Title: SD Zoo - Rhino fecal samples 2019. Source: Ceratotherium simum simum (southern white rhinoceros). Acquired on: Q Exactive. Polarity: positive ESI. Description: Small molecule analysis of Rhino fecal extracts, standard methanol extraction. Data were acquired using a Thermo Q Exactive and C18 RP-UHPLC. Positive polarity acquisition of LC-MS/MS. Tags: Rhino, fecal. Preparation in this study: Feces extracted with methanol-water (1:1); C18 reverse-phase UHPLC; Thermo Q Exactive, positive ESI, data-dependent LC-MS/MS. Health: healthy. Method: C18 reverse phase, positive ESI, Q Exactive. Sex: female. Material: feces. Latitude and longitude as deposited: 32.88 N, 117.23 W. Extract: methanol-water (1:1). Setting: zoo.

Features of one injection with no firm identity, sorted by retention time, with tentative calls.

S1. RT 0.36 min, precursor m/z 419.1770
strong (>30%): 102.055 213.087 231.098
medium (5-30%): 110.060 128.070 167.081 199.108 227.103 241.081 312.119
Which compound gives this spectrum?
Best ion formula, uncertain: C16H27N4O9+.
Assigned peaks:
- 102.055: C4H8NO2+
- 110.060: C6H8NO+
- 128.070: C6H10NO2+
- 167.081: C8H11N2O2+
- 199.108: C9H15N2O3+
- 213.087: C9H13N2O4+
- 227.103: C10H15N2O4+
- 231.098: C9H15N2O5+
- 241.081: C10H13N2O5+
- 312.119: C13H18N3O6+

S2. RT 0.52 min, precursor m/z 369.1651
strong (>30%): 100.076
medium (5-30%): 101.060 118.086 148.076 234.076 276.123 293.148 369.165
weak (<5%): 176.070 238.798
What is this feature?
Fragments with one fitting formula: 118.086 C5H12NO2+, 101.060 C5H9O2+, 100.076 C5H10NO+. Candidate ion formulas, none certain: C17H25N2O7+ (61% of fragment height). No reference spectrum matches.

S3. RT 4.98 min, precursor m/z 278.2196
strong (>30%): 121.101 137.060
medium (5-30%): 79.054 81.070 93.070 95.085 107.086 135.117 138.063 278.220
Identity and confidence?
Composition C18H29O2+; not identified further. What was isolated is the M+1 isotope of that ion.

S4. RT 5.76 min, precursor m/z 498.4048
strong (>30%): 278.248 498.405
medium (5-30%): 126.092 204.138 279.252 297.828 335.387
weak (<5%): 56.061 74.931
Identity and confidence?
Fragments with one fitting formula: 126.092 C7H12NO+. Candidate ion formulas, none certain: C31H52N3O2+ (57% of fragment height). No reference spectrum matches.
